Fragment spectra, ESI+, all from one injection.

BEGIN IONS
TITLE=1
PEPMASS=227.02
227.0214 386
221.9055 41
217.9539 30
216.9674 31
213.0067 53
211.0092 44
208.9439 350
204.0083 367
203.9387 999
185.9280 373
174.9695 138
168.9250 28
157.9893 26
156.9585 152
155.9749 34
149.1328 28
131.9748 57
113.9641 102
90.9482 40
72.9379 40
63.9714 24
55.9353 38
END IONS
Reads as inorganic or metal-containing ion. Confidence 0.65. Retention 0.2 min.

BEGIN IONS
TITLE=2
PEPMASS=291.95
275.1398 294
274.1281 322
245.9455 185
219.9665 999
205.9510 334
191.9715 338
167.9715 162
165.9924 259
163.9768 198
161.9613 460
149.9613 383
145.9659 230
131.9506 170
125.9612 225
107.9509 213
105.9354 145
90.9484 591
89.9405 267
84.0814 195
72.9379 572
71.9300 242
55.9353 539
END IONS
Reads as inorganic or metal-containing ion. Confidence 0.80. Retention 0.3 min.

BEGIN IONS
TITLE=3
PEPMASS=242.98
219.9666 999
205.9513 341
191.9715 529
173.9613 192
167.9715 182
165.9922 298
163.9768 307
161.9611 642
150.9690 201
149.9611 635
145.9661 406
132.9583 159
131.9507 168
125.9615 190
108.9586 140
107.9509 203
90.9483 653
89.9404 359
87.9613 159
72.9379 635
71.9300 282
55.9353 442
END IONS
Reads as inorganic or metal-containing ion. Confidence 0.80. Retention 0.3 min.

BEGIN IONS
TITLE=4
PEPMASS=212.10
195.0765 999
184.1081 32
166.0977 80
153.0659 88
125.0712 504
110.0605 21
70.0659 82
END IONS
Unknown. Retention 0.3 min.

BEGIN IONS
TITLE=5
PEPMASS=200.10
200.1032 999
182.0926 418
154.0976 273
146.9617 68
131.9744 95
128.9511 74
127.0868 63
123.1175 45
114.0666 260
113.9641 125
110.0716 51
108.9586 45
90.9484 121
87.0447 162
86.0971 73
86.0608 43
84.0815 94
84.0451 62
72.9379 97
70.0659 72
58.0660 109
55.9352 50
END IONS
Fragments with one fitting formula: 123.1175 C9H15+, 87.0447 C4H7O2+. Retention 0.3 min.

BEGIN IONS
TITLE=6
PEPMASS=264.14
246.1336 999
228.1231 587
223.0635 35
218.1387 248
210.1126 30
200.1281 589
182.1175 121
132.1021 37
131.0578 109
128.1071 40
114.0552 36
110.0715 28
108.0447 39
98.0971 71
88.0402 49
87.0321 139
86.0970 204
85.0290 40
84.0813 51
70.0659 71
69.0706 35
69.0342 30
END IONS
Fragments with one fitting formula: 98.0971 C6H12N+, 86.0970 C5H12N+, 84.0813 C5H10N+. Possible markers: 86.0970 (leucine or isoleucine immonium). Retention 0.4 min.

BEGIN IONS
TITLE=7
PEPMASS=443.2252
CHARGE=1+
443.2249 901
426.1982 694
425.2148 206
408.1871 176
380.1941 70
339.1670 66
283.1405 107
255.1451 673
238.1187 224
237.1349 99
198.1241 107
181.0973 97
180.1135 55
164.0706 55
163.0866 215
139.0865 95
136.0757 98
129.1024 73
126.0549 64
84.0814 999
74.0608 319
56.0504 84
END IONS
Fragments with one fitting formula: 163.0866 C9H11N2O+, 139.0865 C7H11N2O+, 136.0757 C8H10NO+, 129.1024 C6H13N2O+, 126.0549 C6H8NO2+, 84.0814 C5H10N+. Possible markers: 84.0814 (lysine or pipecolate immonium). Retention 0.4 min.

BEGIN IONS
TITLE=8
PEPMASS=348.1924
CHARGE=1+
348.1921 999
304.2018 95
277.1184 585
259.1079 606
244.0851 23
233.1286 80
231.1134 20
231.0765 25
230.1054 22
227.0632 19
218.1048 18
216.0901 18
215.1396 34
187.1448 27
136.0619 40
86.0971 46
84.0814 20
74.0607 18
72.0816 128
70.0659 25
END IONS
Fragments with one fitting formula: 136.0619 C5H6N5+. Retention 0.5 min.

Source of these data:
Organism or sample type: Penicillium commune
Mass spectrometer: Q Exactive Plus
Preparation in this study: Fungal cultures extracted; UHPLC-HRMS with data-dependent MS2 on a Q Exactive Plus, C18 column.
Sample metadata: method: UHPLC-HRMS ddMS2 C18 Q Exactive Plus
Dataset: environmental fungi dataset 01
